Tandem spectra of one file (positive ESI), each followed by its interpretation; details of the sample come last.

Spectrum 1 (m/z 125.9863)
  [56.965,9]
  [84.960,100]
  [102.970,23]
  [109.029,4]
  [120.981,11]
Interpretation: Probably not a sample metabolite as such: calcium adduct ion, CaC3H4NO2+. (p = 0.65). Elutes at 1.3 min.

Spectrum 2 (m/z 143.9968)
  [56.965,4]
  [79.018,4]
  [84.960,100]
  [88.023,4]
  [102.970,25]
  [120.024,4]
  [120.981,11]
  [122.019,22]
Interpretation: Reads as inorganic or metal-containing ion. (p = 0.80). Elutes at 1.5 min.

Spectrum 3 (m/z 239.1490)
  [73.029,4] C3H5O2+
  [84.960,16]
  [89.060,100] C4H9O2+
  [133.086,46] C6H13O3+
  [135.116,3]
  [177.112,4]
  [195.123,23] C8H19O5+ (C2H4O lost)
  [216.055,7]
  [239.149,6] precursor
Interpretation: [M+H]+ of C10H22O6; probably pentaethylene glycol, OCCOCCOCCOCCOCCO or a near isomer. Class: Organooxygen compounds. (p = 0.81). Elutes at 1.1 min.
Chance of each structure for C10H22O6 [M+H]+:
  pentaethylene glycol, OCCOCCOCCOCCOCCO (0.43)
  not listed (0.57)

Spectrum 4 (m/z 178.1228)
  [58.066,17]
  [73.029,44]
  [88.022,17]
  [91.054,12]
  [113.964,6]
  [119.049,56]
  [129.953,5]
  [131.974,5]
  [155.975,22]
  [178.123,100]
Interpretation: Tentatively trimethyl(phenacyl)azanium, C[N+](C)(C)CC(=O)c1ccccc1 (C11H16NO, [M]+). Elutes at 1.2 min.

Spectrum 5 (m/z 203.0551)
  [69.034,12] C4H5O+
  [83.049,51] C5H7O+
  [84.960,14]
  [93.034,12] C6H5O+
  [101.060,24] C5H9O2+
  [102.091,16]
  [111.044,100] C6H7O2+ (C2H4O4 lost)
  [129.054,9] C6H9O3+ (C2H2O3 lost)
  [139.040,8]
  [203.053,12] precursor
Interpretation: Likely formula C8H10O6 ([M+H]+, ion C8H11O6+). (p = 0.74). Elutes at 1.4 min.

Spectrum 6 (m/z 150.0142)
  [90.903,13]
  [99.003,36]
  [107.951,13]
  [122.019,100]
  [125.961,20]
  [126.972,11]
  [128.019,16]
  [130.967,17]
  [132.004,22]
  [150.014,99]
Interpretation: Neutral losses: H2O to 132.004, CO to 122.019. Elutes at 1.1 min.

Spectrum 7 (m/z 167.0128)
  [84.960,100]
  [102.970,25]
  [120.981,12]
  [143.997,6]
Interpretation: Reads as inorganic or metal-containing ion. (p = 0.80). Elutes at 1.3 min.

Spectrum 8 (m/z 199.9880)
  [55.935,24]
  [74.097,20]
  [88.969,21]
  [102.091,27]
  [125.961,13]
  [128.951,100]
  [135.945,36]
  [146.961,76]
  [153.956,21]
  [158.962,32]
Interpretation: Reads as inorganic or metal-containing ion. (p = 0.80). Elutes at 1.5 min.

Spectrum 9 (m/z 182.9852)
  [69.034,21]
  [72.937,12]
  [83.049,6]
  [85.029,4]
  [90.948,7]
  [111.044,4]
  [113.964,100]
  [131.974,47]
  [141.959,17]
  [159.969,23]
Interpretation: Reads as inorganic or metal-containing ion. (p = 0.80). Elutes at 1.3 min.

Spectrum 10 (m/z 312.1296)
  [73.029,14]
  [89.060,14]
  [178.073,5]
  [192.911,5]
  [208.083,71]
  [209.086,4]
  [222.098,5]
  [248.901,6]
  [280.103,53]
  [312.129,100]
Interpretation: Neutral losses: CH4O to 280.103. By mass alone: 89.060 C4H9O2+, 73.029 C3H5O2+. Possible markers: 89.060 (polyethylene glycol unit). Elutes at 1.3 min.

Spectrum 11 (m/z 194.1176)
  [58.066,18] C3H8N+
  [89.060,4]
  [107.049,3] C7H7O+ (C4H9NO lost)
  [135.044,54] C8H7O2+ (C3H9N lost)
  [136.048,2]
  [170.973,2]
  [194.118,100] precursor
Interpretation: Likely formula C11H16NO2 ([M]+, ion C11H16NO2+). (p = 0.87). Elutes at 1.5 min.
Chance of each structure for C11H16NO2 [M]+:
  (4-carboxyphenyl)methyl-trimethylazanium, C[N+](C)(C)Cc1ccc(C(=O)O)cc1 (0.57)
  (3-carboxyphenyl)methyl-trimethylazanium, C[N+](C)(C)Cc1cccc(C(=O)O)c1 (0.06)
  not listed (0.37)

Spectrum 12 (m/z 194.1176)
  [58.066,16] C3H8N+
  [89.060,5]
  [107.049,3] C7H7O+ (C4H9NO lost)
  [135.044,54] C8H7O2+ (C3H9N lost)
  [136.048,2]
  [170.973,2]
  [194.118,100] precursor
Interpretation: Likely formula C11H16NO2 ([M]+, ion C11H16NO2+). (p = 0.87). Elutes at 1.3 min.
Chance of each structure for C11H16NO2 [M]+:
  (4-carboxyphenyl)methyl-trimethylazanium, C[N+](C)(C)Cc1ccc(C(=O)O)cc1 (0.57)
  (3-carboxyphenyl)methyl-trimethylazanium, C[N+](C)(C)Cc1cccc(C(=O)O)c1 (0.06)
  not listed (0.37)

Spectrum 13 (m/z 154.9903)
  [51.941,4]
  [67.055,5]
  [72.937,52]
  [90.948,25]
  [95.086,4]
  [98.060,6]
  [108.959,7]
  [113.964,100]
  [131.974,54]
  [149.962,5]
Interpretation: Reads as inorganic or metal-containing ion. (p = 0.80). Elutes at 1.4 min.

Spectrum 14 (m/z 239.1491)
  [73.029,5] C3H5O2+
  [84.960,3]
  [89.060,100] C4H9O2+ from *CCOCCO
  [133.086,33] C6H13O3+ from *CCOCCOCCO
  [166.087,3]
  [194.081,5]
  [195.122,18] C8H19O5+ (C2H4O lost)
  [239.150,4] precursor
Interpretation: Likely pentaethylene glycol, OCCOCCOCCOCCOCCO (C10H22O6, [M+H]+). Class: Organooxygen compounds. (p = 0.77). Elutes at 1.5 min.
Chance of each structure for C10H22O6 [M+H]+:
  pentaethylene glycol, OCCOCCOCCOCCOCCO (0.77)
  not listed (0.23)

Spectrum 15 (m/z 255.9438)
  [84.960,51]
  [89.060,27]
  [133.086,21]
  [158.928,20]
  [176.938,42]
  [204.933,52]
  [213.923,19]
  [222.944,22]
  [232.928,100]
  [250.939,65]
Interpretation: Reads as inorganic or metal-containing ion. (p = 0.80). Elutes at 1.4 min.

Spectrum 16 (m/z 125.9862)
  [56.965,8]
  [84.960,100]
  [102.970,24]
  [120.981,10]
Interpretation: Probably not a sample metabolite as such: calcium adduct ion, CaC3H4NO2+. (p = 0.65). Elutes at 1.5 min.

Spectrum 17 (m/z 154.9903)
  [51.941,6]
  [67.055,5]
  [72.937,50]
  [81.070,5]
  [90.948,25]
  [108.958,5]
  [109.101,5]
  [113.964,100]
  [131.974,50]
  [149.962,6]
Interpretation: Reads as inorganic or metal-containing ion. (p = 0.80). Elutes at 1.2 min.

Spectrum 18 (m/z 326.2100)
  [70.065,100] C4H8N+
  [86.097,27] C5H12N+
  [87.044,13] C4H7O2+
  [89.060,26]
  [116.071,28] C5H10NO2+
  [133.086,13]
  [183.149,27] C10H19N2O+
  [195.080,12]
  [211.144,36] C11H19N2O2+
  [213.124,81] C10H17N2O3+
Interpretation: Likely formula C16H27N3O4 ([M+H]+, ion C16H28N3O4+). (p = 0.75). Elutes at 1.2 min.
Chance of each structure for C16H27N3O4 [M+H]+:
  Ile-Pro-Pro, CCC(C)C(N)C(=O)N1CCCC1C(=O)N1CCCC1C(=O)O (0.18)
  Leu-Pro-Pro, CC(C)CC(N)C(=O)N1CCCC1C(=O)N1CCCC1C(=O)O (0.11)
  not listed (0.71)

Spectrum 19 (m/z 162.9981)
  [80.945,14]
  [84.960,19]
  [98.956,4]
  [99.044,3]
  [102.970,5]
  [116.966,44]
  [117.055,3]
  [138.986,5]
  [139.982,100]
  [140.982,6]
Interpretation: Reads as inorganic or metal-containing ion. A better scan would help confirm this. (p = 0.77). Elutes at 1.5 min.

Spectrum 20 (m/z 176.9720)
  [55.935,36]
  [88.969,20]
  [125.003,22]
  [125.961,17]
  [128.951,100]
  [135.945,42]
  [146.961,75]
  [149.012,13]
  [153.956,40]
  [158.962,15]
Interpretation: Reads as inorganic or metal-containing ion. (p = 0.80). Elutes at 1.4 min.

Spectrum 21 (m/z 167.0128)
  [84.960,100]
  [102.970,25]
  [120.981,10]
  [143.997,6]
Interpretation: Reads as inorganic or metal-containing ion. (p = 0.80). Elutes at 1.2 min.

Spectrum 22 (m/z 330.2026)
  [70.065,100] C4H8N+
  [74.060,5] C3H8NO+
  [86.096,12] C5H12N+
  [116.071,6] C5H10NO2+
  [171.113,29] C8H15N2O2+
  [199.108,24] C9H15N2O3+
  [229.155,72] C11H21N2O3+
  [293.032,5]
  [300.941,6]
  [330.203,8] precursor
Interpretation: Likely formula C15H27N3O5 ([M+H]+, ion C15H28N3O5+). Class: Carboxylic acids and derivatives. (p = 0.98). Elutes at 1.1 min.
Chance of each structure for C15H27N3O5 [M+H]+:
  Thr-Pro-Ile, CCC(C)C(NC(=O)C1CCCN1C(=O)C(N)C(C)O)C(=O)O (0.27)
  Thr-Pro-Leu, CC(C)CC(NC(=O)C1CCCN1C(=O)C(N)C(C)O)C(=O)O (0.15)
  not listed (0.58)

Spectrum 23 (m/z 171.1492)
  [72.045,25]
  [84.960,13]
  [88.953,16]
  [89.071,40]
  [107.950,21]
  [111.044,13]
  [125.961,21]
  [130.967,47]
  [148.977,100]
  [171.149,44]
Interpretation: Ion formula probably C9H19N2O+. Much of the strong signal is not assigned to this ion. Elutes at 1.3 min.

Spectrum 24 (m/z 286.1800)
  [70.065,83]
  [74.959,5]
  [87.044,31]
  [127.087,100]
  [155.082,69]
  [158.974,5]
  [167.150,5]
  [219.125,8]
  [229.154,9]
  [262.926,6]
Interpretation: By mass alone: 87.044 C4H7O2+, 70.065 C4H8N+. Possible markers: 70.065 (proline immonium). Elutes at 1.3 min.

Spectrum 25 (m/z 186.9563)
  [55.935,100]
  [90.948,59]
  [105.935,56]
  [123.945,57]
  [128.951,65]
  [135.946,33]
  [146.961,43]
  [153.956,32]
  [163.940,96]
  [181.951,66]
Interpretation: Reads as inorganic or metal-containing ion. (p = 0.80). Elutes at 1.2 min.

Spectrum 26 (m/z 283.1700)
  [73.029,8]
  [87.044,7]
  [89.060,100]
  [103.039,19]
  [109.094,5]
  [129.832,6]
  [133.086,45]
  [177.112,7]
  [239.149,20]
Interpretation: By mass alone: 133.086 C6H13O3+, 89.060 C4H9O2+, 87.044 C4H7O2+, 73.029 C3H5O2+. Possible markers: 133.086 (polyethylene glycol unit), 89.060 (polyethylene glycol unit). Elutes at 1.2 min.

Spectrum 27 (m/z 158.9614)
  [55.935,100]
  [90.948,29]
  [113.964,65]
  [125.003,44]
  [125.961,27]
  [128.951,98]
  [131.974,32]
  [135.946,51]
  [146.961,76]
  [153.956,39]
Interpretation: Reads as inorganic or metal-containing ion. (p = 0.80). Elutes at 1.1 min.

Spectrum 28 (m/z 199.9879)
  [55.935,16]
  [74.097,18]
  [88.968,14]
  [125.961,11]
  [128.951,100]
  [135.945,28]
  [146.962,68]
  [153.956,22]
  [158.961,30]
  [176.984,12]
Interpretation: Reads as inorganic or metal-containing ion. (p = 0.80). Elutes at 1.1 min.

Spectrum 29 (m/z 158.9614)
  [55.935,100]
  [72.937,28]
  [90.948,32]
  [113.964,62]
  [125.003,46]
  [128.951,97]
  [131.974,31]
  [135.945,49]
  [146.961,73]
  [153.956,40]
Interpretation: Reads as inorganic or metal-containing ion. (p = 0.80). Elutes at 1.3 min.

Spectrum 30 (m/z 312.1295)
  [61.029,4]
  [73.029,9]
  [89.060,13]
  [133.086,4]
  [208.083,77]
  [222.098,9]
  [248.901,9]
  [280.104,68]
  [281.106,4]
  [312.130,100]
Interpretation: Neutral losses: CH4O to 280.104. By mass alone: 89.060 C4H9O2+, 73.029 C3H5O2+, 61.029 C2H5O2+. Possible markers: 89.060 (polyethylene glycol unit). Candidate ion formulas, none certain: C12H26NO4S2+ (score 0.14, explains 85%). Elutes at 1.1 min.

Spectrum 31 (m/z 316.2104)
  [72.081,100] C4H10N+
  [86.097,51] C5H12N+
  [116.107,71] C6H14NO+
  [123.117,23] C9H15+
  [171.149,65]
  [199.144,25]
  [199.180,20]
  [216.123,20] C10H18NO4+
  [217.155,11]
  [316.212,68] precursor
Interpretation: Tentatively COC(=O)CCC(=O)OCCN1C(C)(C)CC(O)CC1(C)C or a related isomer (C16H29NO5, [M+H]+). A better scan would help confirm this. (p = 0.51). Elutes at 1.5 min.
Chance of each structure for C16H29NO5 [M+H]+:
  COC(=O)CCC(=O)OCCN1C(C)(C)CC(O)CC1(C)C (0.26)
  C=C(CC(=O)OC)OOCCN1C(C)(C)CC(O)CC1(C)C (0.05)
  COC(=O)CCC(=O)OCCN1C(C)(C)CCC(O)C1(C)C (0.04)
  COC(=O)CCC(=O)OC1CC(C)(C)N(CCO)C(C)(C)C1 (in silico) (0.03)
  not listed (0.62)

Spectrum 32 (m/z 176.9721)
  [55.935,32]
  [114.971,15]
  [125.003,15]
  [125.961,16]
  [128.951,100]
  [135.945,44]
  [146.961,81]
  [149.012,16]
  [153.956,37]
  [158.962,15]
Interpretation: Reads as inorganic or metal-containing ion. (p = 0.80). Elutes at 1.2 min.

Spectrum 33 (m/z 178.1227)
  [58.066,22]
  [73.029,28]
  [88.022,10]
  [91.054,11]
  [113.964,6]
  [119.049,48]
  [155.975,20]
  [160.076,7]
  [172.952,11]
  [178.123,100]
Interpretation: The ion is C11H16NO+. Elutes at 1.4 min.

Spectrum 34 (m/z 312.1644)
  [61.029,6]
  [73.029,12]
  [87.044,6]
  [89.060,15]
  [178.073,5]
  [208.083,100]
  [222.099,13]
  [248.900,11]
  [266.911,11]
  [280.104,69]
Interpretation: Ion formula probably C12H26NO8+. A better scan would help confirm this. Elutes at 1.1 min.

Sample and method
Source given for the study: environmental samples
Instrument: Q Exactive
Preparation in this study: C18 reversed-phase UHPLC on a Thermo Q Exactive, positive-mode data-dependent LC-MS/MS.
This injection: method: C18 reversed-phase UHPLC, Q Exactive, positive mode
Project: EMP 500 Metabolomics
